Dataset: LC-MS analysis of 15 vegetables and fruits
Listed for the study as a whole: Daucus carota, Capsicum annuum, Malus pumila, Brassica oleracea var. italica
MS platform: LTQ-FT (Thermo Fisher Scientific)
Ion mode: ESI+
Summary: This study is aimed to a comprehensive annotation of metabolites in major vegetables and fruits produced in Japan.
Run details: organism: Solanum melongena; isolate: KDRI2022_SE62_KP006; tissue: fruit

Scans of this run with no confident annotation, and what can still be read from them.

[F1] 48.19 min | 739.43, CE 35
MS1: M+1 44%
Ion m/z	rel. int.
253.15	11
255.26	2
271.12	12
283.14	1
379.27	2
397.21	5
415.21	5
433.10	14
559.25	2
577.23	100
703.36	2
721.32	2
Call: Best ion formula, uncertain: C39H63O13+. This spectrum alone may not be enough to confirm it.

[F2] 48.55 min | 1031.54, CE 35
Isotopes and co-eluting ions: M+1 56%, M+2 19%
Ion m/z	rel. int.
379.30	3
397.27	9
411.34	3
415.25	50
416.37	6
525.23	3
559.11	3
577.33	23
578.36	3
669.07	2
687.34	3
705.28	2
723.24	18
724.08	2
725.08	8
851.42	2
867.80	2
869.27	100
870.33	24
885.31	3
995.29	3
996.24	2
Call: Best ion formula, uncertain: C51H83O21+. This spectrum alone may not be enough to confirm it.

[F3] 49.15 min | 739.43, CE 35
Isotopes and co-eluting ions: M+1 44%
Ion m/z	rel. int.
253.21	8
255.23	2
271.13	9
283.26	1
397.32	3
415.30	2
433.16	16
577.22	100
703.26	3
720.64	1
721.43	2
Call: Best ion formula, uncertain: C39H63O13+. This spectrum alone may not be enough to confirm it.

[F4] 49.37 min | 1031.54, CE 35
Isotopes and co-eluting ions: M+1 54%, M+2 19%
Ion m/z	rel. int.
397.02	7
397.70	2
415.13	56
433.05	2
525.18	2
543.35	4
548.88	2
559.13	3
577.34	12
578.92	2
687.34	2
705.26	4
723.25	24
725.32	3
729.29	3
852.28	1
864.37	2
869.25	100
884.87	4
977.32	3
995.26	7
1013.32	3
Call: Best ion formula, uncertain: C51H83O21+. This spectrum alone may not be enough to confirm it.

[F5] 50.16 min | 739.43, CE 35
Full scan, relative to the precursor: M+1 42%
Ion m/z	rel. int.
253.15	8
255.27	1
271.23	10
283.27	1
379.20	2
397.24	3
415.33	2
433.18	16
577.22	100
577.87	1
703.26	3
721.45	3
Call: Best ion formula, uncertain: C39H63O13+. This spectrum alone may not be enough to confirm it.

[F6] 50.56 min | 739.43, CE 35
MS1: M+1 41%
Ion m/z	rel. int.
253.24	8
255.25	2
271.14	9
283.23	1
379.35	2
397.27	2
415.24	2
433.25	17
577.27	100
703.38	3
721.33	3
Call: Best ion formula, uncertain: C39H63O13+. This spectrum alone may not be enough to confirm it.

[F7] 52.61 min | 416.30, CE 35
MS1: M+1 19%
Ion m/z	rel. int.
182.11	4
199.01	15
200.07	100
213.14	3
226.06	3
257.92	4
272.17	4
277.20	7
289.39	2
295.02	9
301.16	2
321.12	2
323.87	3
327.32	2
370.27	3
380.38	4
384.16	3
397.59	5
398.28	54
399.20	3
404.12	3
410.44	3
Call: Best ion formula, uncertain: C22H42NO6+. This spectrum alone may not be enough to confirm it.

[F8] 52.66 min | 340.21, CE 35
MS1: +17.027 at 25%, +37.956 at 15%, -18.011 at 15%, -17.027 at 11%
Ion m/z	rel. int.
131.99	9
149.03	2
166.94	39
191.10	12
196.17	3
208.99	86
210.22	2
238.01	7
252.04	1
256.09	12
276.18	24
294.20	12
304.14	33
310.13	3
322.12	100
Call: Best ion formula, uncertain: C18H30NO5+. This spectrum alone may not be enough to confirm it.
